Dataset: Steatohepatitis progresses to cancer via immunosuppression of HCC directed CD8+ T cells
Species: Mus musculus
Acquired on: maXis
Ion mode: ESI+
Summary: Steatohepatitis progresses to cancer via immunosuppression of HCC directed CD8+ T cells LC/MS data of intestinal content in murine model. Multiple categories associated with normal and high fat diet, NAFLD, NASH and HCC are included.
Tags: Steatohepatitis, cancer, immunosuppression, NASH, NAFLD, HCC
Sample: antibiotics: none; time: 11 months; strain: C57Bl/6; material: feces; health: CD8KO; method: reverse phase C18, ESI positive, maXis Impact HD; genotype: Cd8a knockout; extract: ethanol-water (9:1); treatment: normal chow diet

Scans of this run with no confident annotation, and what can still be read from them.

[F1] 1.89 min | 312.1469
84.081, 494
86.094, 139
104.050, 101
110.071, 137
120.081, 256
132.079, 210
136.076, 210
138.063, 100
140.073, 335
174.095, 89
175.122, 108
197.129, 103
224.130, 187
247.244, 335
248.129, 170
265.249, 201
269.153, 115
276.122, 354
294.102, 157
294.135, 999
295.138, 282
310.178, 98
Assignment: Mass differences fit H2O to 294.135, CH2O2 + H2O to 248.129. Fragments with one fitting formula: 84.081 C5H10N+. Often a marker: 84.081 (lysine or pipecolate immonium); isomers are possible.

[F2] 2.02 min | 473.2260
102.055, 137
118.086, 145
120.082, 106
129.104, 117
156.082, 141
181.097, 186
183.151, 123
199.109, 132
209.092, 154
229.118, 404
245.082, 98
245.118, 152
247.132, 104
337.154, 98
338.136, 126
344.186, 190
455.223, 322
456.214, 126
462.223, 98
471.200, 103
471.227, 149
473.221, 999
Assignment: Mass differences fit C5H7NO3 to 344.186. Fragments with one fitting formula: 118.086 C5H12NO2+, 102.055 C4H8NO2+.

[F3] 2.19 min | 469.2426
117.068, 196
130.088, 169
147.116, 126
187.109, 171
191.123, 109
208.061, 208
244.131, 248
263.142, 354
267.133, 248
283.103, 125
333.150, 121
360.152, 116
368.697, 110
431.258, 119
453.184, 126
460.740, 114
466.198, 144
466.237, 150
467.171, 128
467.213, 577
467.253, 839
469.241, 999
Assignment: No annotation.

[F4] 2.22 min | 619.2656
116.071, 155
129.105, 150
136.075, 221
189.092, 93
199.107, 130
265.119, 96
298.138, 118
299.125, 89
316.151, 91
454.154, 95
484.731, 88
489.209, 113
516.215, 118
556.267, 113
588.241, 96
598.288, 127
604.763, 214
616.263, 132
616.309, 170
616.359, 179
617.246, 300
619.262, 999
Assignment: Fragments with one fitting formula: 116.071 C5H10NO2+.

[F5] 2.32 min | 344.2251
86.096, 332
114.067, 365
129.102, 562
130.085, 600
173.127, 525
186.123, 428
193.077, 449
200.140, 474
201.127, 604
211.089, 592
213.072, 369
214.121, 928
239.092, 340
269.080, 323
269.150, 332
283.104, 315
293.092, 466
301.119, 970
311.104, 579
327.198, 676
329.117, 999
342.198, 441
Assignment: Mass differences fit NH3 to 327.198. Fragments with one fitting formula: 86.096 C5H12N+. Often a marker: 86.096 (leucine or isoleucine immonium); isomers are possible.

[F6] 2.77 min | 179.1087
91.054, 81 C7H7+ (C4H8O2 lost)
105.060, 90
117.070, 93 C9H9+ (C2H6O2 lost)
119.086, 876 C9H11+ (C2H4O2 lost)
120.090, 135
122.027, 205
124.021, 84
133.044, 90
133.103, 226 C10H13+ (CH2O2 lost)
137.059, 391 C8H9O2+ (C3H6 lost)
137.097, 180 C9H13O+ (C2H2O lost)
146.061, 78
150.094, 78
159.112, 111
161.095, 144 C11H13O+ (H2O lost)
162.094, 141
163.150, 90
168.047, 111
173.089, 78
174.131, 96
176.107, 84
179.109, 999 precursor
Assignment: Ion C11H15O2+, likely [M+H]+ of C11H14O2; structure open.

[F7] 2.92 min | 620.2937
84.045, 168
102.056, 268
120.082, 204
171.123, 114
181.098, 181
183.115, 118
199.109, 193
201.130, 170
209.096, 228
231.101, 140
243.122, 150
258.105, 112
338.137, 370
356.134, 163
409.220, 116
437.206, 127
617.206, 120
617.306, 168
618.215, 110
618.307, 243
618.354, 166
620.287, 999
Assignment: Fragments with one fitting formula: 102.056 C4H8NO2+.

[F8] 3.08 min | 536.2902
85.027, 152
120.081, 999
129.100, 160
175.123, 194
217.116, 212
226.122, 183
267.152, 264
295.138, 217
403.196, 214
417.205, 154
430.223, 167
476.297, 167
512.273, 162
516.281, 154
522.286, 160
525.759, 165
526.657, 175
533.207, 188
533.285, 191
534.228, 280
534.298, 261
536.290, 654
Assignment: Mass differences fit HF to 516.281.

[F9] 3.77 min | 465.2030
97.062, 56 C4H10NaO+
104.053, 91
139.052, 68
150.061, 402
156.079, 356 C9H11NNa+
189.127, 62
201.095, 56
225.142, 76 C15H17N2+
226.147, 64
343.166, 103
344.088, 56
344.180, 209
345.178, 68 C17H26N2NaO4+
388.792, 58
389.679, 53
398.846, 58
444.202, 52
449.239, 53
462.277, 107
463.286, 75
463.313, 81
465.202, 999 precursor
Assignment: Ion C24H30N2NaO6+, likely [M+Na]+ of C24H30N2O6; structure open. This ion alone may not settle the call.

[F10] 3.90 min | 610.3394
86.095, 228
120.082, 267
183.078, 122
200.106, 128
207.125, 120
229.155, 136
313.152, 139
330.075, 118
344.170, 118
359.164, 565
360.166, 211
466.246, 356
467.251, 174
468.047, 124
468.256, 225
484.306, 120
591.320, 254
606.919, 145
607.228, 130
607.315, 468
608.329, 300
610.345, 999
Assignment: Fragments with one fitting formula: 86.095 C5H12N+. Often a marker: 86.095 (leucine or isoleucine immonium); isomers are possible.

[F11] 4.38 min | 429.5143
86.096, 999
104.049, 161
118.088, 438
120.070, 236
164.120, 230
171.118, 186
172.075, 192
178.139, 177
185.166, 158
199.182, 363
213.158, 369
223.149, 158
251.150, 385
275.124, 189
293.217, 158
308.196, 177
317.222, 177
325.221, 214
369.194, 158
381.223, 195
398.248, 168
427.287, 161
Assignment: Fragments with one fitting formula: 118.088 C5H12NO2+, 86.096 C5H12N+. Often a marker: 86.096 (leucine or isoleucine immonium); isomers are possible.

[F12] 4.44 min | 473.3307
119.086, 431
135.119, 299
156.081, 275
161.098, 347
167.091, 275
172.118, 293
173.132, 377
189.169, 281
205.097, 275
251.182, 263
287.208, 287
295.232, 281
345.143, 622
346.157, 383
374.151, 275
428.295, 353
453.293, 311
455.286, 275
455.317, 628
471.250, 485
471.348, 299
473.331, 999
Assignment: Ion formula C29H45O5+; adduct and structure open. This scan alone may not settle the call.

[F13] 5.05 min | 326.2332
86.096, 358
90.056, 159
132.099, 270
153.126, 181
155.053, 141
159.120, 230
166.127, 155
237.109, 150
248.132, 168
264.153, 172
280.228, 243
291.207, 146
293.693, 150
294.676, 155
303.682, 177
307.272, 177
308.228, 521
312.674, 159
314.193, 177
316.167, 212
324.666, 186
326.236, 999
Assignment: Tentative composition C18H32NO4+. Some main peaks are unassigned, so the spectrum may be mixed.

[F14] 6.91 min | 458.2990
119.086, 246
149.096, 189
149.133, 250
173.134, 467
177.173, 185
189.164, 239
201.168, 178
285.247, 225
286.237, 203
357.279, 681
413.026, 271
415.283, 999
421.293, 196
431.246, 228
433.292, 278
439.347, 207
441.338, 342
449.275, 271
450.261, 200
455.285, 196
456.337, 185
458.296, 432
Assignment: Unassigned.

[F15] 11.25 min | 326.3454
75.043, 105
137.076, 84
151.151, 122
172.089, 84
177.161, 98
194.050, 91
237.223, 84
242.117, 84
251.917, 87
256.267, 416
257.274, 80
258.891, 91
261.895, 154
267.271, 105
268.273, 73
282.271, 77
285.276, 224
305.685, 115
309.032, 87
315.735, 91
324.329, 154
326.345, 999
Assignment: Ion formula C21H44NO+; adduct and structure open. This scan alone may not settle the call.

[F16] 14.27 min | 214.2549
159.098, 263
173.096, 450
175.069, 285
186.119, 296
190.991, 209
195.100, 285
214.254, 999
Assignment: Tentative composition C14H32N+. This scan alone may not settle the call.
